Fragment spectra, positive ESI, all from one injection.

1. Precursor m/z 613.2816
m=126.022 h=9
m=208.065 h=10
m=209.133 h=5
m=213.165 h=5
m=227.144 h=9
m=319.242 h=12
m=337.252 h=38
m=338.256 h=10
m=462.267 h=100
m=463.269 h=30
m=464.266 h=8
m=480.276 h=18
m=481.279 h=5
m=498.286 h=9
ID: [M+NH4]+ of C26H45NO10S2; a weak lead is 3-Sulfocholyltaurine, CC(CCC(=O)NCCS(=O)(=O)O)C1CCC2C3C(O)CC4CC(OS(=O)(=O)O)CCC4(C)C3CC(O)C12C or something close to it. Likely class: Steroids and steroid derivatives. It comes off at 2.1 min.
Peaks: m/z 227.144 C16H19O+; m/z 213.165 C16H21+; m/z 208.065 C7H14NO4S+; m/z 126.022 C2H8NO3S+
Possible structures for C26H45NO10S2 [M+NH4]+ (probability): 28% 3-Sulfocholyltaurine, CC(CCC(=O)NCCS(=O)(=O)O)C1CCC2C3C(O)CC4CC(OS(=O)(=O)O)CCC4(C)C3CC(O)C12C; 14% CC(CCC(=O)NCCS(=O)(=O)O)C1CCC2C3C(OS(=O)(=O)O)CC4CC(O)CCC4(C)C3CC(O)C12C; 3% CC(CCC(=O)NCCS(=O)(=O)O)C1CCC2C3C(O)CC4CC(O)CCC4(C)C3CC(OS(=O)(=O)O)C12C (in silico); 55% not listed

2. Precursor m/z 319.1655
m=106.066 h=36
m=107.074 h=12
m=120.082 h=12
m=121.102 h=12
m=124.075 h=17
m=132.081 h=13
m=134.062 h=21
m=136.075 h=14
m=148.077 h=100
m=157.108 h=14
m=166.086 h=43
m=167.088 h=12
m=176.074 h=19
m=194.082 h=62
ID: C17H23N2O4+; most likely C17H22N2O4 as [M+H]+. No structure assigned. It comes off at 2.2 min.
Peaks: m/z 194.082 C10H12NO3+; m/z 166.086 C9H12NO2+; m/z 148.077 C9H10NO+; m/z 136.075 C8H10NO+; m/z 132.081 C9H10N+; m/z 121.102 C9H13+; m/z 120.082 C8H10N+; m/z 107.074 C7H9N+•; m/z 106.066 C7H8N+

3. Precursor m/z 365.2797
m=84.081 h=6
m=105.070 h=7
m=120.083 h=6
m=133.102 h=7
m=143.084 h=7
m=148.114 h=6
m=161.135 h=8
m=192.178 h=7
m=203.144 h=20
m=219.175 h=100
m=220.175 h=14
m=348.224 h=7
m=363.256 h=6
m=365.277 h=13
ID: Best ion formula, uncertain: C21H37N2O3+. It comes off at 2.2 min.
Peaks: m/z 365.277 C21H37N2O3+ precursor; m/z 219.175 C15H23O+; m/z 203.144 C14H19O+; m/z 105.070 C8H9+; m/z 84.081 C5H10N+

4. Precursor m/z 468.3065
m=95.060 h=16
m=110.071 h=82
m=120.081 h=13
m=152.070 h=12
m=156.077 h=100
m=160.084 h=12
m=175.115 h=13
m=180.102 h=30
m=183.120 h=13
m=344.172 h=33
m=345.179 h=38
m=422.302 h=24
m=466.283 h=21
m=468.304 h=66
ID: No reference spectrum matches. No confident formula. Precursor loses CH2O2 to 422.302. Small ions: 120.081 C8H10N+, 110.071 C5H8N3+. It comes off at 2.2 min.

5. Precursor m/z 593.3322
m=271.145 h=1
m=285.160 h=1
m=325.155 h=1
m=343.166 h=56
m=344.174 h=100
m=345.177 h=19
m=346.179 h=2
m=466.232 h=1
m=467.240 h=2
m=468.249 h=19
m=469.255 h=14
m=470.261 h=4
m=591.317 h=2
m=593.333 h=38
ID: C33H45N4O6+; most likely C33H44N4O6 as [M+H]+. No structure assigned. Likely class: Tetrapyrroles and derivatives. It comes off at 2.2 min.
Peaks: m/z 593.333 C33H45N4O6+ precursor; m/z 468.249 C26H34N3O5+; m/z 344.174 C19H24N2O4+•; m/z 343.166 C19H23N2O4+
Possible structures for C33H44N4O6 [M+H]+ (probability): 16% CCC1=C(C)C(Cc2[nH]c(C=C3N=C(CC4NC(=O)C(C)C4CC)C(C)=C3CCC(=O)O)c(CCC(=O)O)c2C)NC1=O (in silico); 84% not listed

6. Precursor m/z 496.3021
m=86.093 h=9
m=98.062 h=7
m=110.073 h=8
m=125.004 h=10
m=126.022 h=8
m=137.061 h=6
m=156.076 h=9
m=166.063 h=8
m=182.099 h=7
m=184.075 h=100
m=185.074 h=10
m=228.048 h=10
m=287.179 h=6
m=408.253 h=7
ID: Probably PC 15:0, C23H46NO8P, as [M+H]+. It comes off at 2.2 min.
Peaks: m/z 408.253 C19H39NO6P+ (C4H8O2 lost); m/z 287.179 C15H28O3P+; m/z 184.075 C5H15NO4P+; m/z 166.063 C5H13NO3P+; m/z 137.061 C8H9O2+

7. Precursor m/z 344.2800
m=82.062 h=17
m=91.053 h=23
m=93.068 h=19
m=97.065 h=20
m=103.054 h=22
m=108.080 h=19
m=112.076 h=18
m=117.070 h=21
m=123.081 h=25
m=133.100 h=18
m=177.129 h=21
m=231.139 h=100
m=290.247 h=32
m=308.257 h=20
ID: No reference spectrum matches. No confident formula. Small ions: 117.070 C9H9+. It comes off at 2.2 min.

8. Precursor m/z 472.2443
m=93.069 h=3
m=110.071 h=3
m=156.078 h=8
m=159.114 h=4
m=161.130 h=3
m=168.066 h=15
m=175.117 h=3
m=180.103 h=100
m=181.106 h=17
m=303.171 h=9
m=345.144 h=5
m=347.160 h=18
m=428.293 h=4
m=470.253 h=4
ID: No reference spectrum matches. Tentative formulas, best first: C25H34N3O6+ 0.09. It comes off at 2.2 min.

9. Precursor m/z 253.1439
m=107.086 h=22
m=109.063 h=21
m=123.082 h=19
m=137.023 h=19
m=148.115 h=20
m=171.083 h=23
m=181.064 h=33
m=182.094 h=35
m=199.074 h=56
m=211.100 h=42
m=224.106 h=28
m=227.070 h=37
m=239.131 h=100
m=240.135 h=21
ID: Best ion formula, uncertain: C14H21O4+. Some main peaks are unassigned, so the spectrum may be mixed. It comes off at 2.2 min.

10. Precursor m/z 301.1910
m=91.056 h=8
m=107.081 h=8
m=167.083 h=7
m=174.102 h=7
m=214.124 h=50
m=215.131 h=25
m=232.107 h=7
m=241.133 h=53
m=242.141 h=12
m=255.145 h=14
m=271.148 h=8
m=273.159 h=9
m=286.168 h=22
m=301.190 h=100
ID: Best ion formula, uncertain: C18H25N2O2+. It comes off at 2.2 min.
Peaks: m/z 301.190 C18H25N2O2+ precursor; m/z 286.168 C17H22N2O2+•; m/z 273.159 C16H21N2O2+ (C2H4 lost); m/z 242.141 C15H18N2O+•; m/z 241.133 C15H17N2O+ (C3H8O lost); m/z 215.131 C14H17NO+•; m/z 214.124 C14H16NO+ (C4H9NO lost); m/z 167.083 C8H11N2O2+

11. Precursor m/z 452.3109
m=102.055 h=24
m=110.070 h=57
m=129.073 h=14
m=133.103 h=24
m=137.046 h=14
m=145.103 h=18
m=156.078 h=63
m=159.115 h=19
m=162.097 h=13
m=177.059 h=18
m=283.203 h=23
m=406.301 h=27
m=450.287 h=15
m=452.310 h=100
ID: Best ion formula, uncertain: C24H42N3O5+. This scan alone may not settle the call. It comes off at 2.3 min.

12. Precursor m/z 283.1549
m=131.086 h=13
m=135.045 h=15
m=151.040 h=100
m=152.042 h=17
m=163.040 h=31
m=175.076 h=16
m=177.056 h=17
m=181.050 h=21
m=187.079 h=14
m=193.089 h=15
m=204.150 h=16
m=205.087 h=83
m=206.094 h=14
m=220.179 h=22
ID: C15H23O5+; most likely C15H22O5 as [M+H]+. No structure assigned. It comes off at 2.3 min.
Peaks: m/z 205.087 C12H13O3+ (C3H10O2 lost); m/z 181.050 C9H9O4+; m/z 151.040 C8H7O3+; m/z 135.045 C8H7O2+; m/z 131.086 C10H11+

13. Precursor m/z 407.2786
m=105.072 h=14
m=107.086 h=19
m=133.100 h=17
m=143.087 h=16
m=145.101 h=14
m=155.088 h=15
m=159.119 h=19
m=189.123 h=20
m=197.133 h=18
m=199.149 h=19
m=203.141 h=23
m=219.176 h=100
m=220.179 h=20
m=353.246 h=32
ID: Composition C24H39O5+; not identified further. It comes off at 2.3 min.

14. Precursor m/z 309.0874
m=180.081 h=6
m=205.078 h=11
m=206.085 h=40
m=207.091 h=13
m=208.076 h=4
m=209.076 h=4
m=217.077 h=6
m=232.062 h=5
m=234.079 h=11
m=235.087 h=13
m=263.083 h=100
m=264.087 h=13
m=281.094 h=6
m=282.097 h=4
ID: Likely Flazin, O=C(O)c1cc2c([nH]c3ccccc32)c(-c2ccc(CO)o2)n1 (C17H12N2O4, [M+H]+). Likely class: Harmala alkaloids. It comes off at 2.3 min.
Peaks: m/z 281.094 C16H13N2O3+ (CO lost); m/z 263.083 C16H11N2O2+ (CH2O2 lost); m/z 235.087 C15H11N2O+ (C2H2O3 lost); m/z 234.079 C15H10N2O+•; m/z 232.062 C12H10NO4+ (C5H3N lost); m/z 217.077 C15H9N2+ (C2H4O4 lost); m/z 208.076 C14H10NO+; m/z 207.091 C14H11N2+; m/z 206.085 C14H10N2+•; m/z 180.081 C13H10N+
Possible structures for C17H12N2O4 [M+H]+ (probability): 80% Flazin, O=C(O)c1cc2c([nH]c3ccccc32)c(-c2ccc(CO)o2)n1; 20% not listed

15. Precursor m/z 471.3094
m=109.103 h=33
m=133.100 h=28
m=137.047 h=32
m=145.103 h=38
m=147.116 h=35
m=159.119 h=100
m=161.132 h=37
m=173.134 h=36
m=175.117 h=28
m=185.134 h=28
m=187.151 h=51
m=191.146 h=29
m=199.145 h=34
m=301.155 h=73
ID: Composition C29H43O5+; not identified further. This scan alone may not settle the call. Some main peaks are unassigned, so the spectrum may be mixed. It comes off at 2.3 min.

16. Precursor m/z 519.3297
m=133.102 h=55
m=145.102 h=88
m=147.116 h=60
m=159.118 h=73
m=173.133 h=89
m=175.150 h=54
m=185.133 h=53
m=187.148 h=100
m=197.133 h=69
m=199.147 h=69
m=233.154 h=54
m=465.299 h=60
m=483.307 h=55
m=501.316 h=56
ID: Best ion formula, uncertain: C30H47O7+. It comes off at 2.4 min.
Peaks: m/z 465.299 C30H41O4+ (3 H2O lost); m/z 233.154 C15H21O2+; m/z 197.133 C15H17+; m/z 187.148 C14H19+; m/z 185.133 C14H17+; m/z 173.133 C13H17+; m/z 159.118 C12H15+; m/z 147.116 C11H15+; m/z 145.102 C11H13+

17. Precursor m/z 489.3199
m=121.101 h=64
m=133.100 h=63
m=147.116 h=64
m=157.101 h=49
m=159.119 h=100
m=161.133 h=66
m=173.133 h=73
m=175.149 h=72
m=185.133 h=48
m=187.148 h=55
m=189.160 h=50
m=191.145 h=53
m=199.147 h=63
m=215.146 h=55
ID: C29H45O6+; most likely C29H44O6 as [M+H]+. No structure assigned. It comes off at 2.4 min.
Peaks: m/z 199.147 C15H19+; m/z 187.148 C14H19+; m/z 185.133 C14H17+; m/z 175.149 C13H19+; m/z 173.133 C13H17+; m/z 161.133 C12H17+; m/z 157.101 C12H13+; m/z 121.101 C9H13+
Possible structures for C29H44O6 [M+H]+ (probability): 27% CC1(C)CCC2(C(=O)O)CCC3=C(CCC4C3(C)CCC3C4(C)CC(O)C(O)C3(C)C(=O)O)C2C1; 73% not listed

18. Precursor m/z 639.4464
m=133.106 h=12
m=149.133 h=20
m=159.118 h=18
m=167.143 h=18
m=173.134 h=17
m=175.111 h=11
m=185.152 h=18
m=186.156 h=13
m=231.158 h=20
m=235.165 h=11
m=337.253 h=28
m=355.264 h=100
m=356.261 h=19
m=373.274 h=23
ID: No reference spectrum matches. No confident formula. Small ions: 173.134 C13H17+, 159.118 C12H15+, 149.133 C11H17+. It comes off at 2.5 min.

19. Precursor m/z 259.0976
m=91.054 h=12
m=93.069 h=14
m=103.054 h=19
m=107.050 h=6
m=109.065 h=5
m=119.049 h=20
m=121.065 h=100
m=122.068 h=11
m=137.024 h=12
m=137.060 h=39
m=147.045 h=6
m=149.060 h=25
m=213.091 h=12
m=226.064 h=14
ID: Likely O-Desmethylangolensin, CC(C(=O)c1ccc(O)cc1O)c1ccc(O)cc1 (C15H14O4, [M+H]+). Likely class: Stilbenes. It comes off at 2.5 min.
Peaks: m/z 226.064 C14H10O3+•; m/z 213.091 C14H13O2+ (CH2O2 lost); m/z 149.060 C9H9O2+ (*C(=O)C(C)c1ccc(O)cc1); m/z 147.045 C9H7O2+; m/z 137.060 C8H9O2+; m/z 137.024 C7H5O3+ (*C(=O)c1ccc(O)cc1O); m/z 121.065 C8H9O+ (*C(C)c1ccc(O)cc1); m/z 119.049 C8H7O+; m/z 109.065 C7H9O+; m/z 107.050 C7H7O+; m/z 103.054 C8H7+; m/z 91.054 C7H7+ benzyl/tropylium
Possible structures for C15H14O4 [M+H]+ (probability): 84% O-Desmethylangolensin, CC(C(=O)c1ccc(O)cc1O)c1ccc(O)cc1; 16% not listed

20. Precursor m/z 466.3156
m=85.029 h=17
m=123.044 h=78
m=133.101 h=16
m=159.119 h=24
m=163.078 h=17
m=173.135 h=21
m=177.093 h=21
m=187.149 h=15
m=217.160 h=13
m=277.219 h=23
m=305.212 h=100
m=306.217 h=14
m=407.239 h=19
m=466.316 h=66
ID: Best ion formula, uncertain: C26H44NO6+. It comes off at 2.5 min.
Peaks: m/z 466.316 C26H44NO6+ precursor; m/z 305.212 C19H29O3+; m/z 277.219 C18H29O2+; m/z 217.160 C15H21O+; m/z 187.149 C14H19+; m/z 123.044 C7H7O2+; m/z 85.029 C4H5O2+

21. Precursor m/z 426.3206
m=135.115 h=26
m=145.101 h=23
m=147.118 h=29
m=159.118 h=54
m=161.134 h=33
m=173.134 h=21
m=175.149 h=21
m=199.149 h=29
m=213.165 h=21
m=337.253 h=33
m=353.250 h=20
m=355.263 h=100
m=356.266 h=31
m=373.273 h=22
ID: Likely Muricholic acid, CC(CCC(=O)O)C1CCC2C3C(O)C(O)C4CC(O)CCC4(C)C3CCC12C (C24H40O5, [M+NH4]+). Likely class: Steroids and steroid derivatives. It comes off at 2.5 min.
Peaks: m/z 373.273 C24H37O3+ (2 H2O + NH3 lost); m/z 355.263 C24H35O2+ (H9NO3 lost); m/z 337.253 C24H33O+ (H11NO4 lost); m/z 213.165 C16H21+; m/z 199.149 C15H19+; m/z 175.149 C13H19+; m/z 161.134 C12H17+; m/z 159.118 C12H15+; m/z 147.118 C11H15+; m/z 145.101 C11H13+
Possible structures for C24H40O5 [M+NH4]+ (probability): 70% Muricholic acid, CC(CCC(=O)O)C1CCC2C3C(O)C(O)C4CC(O)CCC4(C)C3CCC12C; 5% CC(CCC(=O)O)C1CCC2C3C(O)CC4CC(O)CCC4(C)C3C(O)CC12C; 25% not listed

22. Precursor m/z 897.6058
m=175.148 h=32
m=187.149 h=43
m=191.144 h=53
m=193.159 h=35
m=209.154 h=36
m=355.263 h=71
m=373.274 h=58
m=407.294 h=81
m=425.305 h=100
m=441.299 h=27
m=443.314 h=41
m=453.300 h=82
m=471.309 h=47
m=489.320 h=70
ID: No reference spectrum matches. No confident formula. It comes off at 2.5 min.

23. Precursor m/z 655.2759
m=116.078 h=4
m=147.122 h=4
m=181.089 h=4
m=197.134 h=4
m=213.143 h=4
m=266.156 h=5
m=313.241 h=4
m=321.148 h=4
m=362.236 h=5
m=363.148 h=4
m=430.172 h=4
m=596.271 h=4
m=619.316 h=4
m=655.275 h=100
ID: Best ion formula, uncertain: C36H39N4O8+. This scan alone may not settle the call. It comes off at 2.6 min.
Peaks: m/z 655.275 C36H39N4O8+ precursor; m/z 362.236 C24H30N2O+•; m/z 313.241 C19H29N4+; m/z 266.156 C18H20NO+; m/z 197.134 C15H17+; m/z 181.089 C13H11N+•

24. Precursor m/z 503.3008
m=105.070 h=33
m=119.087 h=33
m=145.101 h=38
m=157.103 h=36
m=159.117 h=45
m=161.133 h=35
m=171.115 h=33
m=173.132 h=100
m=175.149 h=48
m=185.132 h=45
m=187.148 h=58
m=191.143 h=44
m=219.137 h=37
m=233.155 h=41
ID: C29H43O7+; most likely C29H42O7 as [M+H]+. No structure assigned. This scan alone may not settle the call. It comes off at 2.6 min.
Peaks: m/z 233.155 C15H21O2+; m/z 219.137 C14H19O2+; m/z 191.143 C13H19O+; m/z 187.148 C14H19+; m/z 185.132 C14H17+; m/z 175.149 C13H19+; m/z 173.132 C13H17+; m/z 161.133 C12H17+; m/z 159.117 C12H15+; m/z 145.101 C11H13+; m/z 119.087 C9H11+; m/z 105.070 C8H9+

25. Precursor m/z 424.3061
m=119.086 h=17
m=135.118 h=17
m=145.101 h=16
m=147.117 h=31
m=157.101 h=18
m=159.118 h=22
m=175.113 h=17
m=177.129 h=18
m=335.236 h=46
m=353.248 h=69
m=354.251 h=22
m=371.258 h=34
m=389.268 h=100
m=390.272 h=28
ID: C24H42NO5+; most likely C24H38O5 as [M+NH4]+. No structure assigned. Likely class: Steroids and steroid derivatives. It comes off at 2.7 min.
Peaks: m/z 389.268 C24H37O4+ (H2O + NH3 lost); m/z 371.258 C24H35O3+ (2 H2O + NH3 lost); m/z 353.248 C24H33O2+ (H9NO3 lost); m/z 335.236 C24H31O+ (H11NO4 lost); m/z 177.129 C12H17O+; m/z 175.113 C12H15O+; m/z 159.118 C12H15+; m/z 157.101 C12H13+; m/z 147.117 C11H15+; m/z 145.101 C11H13+; m/z 135.118 C10H15+; m/z 119.086 C9H11+
Possible structures for C24H38O5 [M+NH4]+ (probability): 15% CC(CCC(=O)O)C1CCC2C3C(O)C(=O)C4CC(O)CCC4(C)C3CCC12C; 4% CC(CCC(=O)O)C1CCC2C3OC(=O)CC4CC(O)CCC4(C)C3CCC12C; 4% 2beta,3beta-Dihydroxy-6-oxo-5alpha-cholan-24-oic Acid, CC(CCC(=O)O)C1CCC2C3CC(=O)C4CC(O)C(O)CC4(C)C3CCC12C; 77% not listed

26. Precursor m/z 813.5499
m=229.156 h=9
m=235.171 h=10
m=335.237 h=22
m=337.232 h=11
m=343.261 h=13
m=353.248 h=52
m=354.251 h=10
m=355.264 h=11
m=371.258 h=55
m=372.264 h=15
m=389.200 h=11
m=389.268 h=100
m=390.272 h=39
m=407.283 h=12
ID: Best ion formula, uncertain: C48H77O10+. It comes off at 2.7 min.
Peaks: m/z 389.268 C24H37O4+; m/z 371.258 C24H35O3+; m/z 355.264 C24H35O2+; m/z 353.248 C24H33O2+; m/z 335.237 C24H31O+; m/z 235.171 C15H23O2+

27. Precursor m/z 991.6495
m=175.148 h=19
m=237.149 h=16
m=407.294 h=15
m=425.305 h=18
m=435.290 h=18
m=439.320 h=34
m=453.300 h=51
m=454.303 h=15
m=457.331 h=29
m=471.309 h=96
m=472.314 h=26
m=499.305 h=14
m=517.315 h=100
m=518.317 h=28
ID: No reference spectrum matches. No confident formula. It comes off at 2.7 min.

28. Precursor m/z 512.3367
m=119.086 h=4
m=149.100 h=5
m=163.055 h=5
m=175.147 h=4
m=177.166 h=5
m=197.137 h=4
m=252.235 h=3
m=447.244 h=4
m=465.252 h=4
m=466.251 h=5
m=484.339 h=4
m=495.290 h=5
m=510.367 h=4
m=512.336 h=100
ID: Best ion formula, uncertain: C31H46NO5+. This scan alone may not settle the call. It comes off at 2.9 min.

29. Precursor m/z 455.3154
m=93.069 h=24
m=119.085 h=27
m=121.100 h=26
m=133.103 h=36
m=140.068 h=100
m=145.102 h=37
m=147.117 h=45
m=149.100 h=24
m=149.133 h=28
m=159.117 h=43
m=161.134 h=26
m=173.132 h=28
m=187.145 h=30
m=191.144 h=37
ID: Best ion formula, uncertain: C29H43O4+. It comes off at 2.9 min.
Peaks: m/z 191.144 C13H19O+; m/z 173.132 C13H17+; m/z 161.134 C12H17+; m/z 159.117 C12H15+; m/z 149.133 C11H17+; m/z 147.117 C11H15+; m/z 145.102 C11H13+; m/z 119.085 C9H11+; m/z 93.069 C7H9+

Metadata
Organism: Mus musculus
Instrument: impact
Study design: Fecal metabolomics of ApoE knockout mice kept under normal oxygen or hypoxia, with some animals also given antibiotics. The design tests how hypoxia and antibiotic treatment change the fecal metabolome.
Material: feces
Genotype: ApoE knockout
Dataset: ApoE-Knockout Mice Hypoxia Antibiotics
